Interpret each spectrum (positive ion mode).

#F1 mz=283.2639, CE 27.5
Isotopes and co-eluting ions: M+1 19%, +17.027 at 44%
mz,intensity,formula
283.2637,100,precursor
95.0861,55,C7H11+
109.1018,32,C8H13+
81.0706,30,C6H9+
83.0862,29,C6H11+
97.0077,24,
69.0706,21,C5H9+
89.0604,20,
97.1017,19,C7H13+
121.1016,16,C9H13+
135.1170,13,C10H15+
265.2172,13,
123.1171,12,C9H15+
164.9206,11,
107.0861,11,C8H11+
265.2529,11,C18H33O+ loss of H2O
71.0864,9,C5H11+
149.1331,9,C11H17+
71.0499,9,C4H7O+
67.0551,8,C5H7+
111.1174,8,C8H15+
93.0707,8,C7H9+
61.0294,8,C2H5O2+
55.0551,8,C4H7+
256.2109,7,
163.1486,7,
169.1599,6,C11H21O+
137.1334,6,C10H17+
Identity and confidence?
Ion C18H35O2+, likely [M+H]+ of C18H34O2; structure open. (p = 0.89). Elutes at 33.6 min.

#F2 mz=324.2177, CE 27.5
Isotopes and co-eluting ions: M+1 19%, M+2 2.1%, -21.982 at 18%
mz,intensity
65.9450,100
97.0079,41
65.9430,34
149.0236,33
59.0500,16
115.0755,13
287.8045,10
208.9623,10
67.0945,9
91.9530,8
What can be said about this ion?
Ion formula C18H30NO4+; adduct and structure open. A better scan would help confirm this. Much of the strong signal is not assigned to this ion. Elutes at 33.6 min.

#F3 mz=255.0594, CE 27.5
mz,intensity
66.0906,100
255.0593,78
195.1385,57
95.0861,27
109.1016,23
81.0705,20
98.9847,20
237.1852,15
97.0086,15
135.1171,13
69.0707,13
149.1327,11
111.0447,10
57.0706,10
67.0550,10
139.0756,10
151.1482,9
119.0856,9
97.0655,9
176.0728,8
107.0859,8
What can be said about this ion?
No formula scored well. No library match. The spectrum may be mixed. Elutes at 33.6 min.

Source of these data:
Organism: Homo sapiens
MS platform: Thermo Q Exactive Orbitrap
Run details: method: ACN phase; reversed phase C18; positive mode; strain: TERT-hWA; material: Adipocyte spheroids; extract: ACN phase; time: day 0; treatment: adipogenic differentiation cocktail
Project: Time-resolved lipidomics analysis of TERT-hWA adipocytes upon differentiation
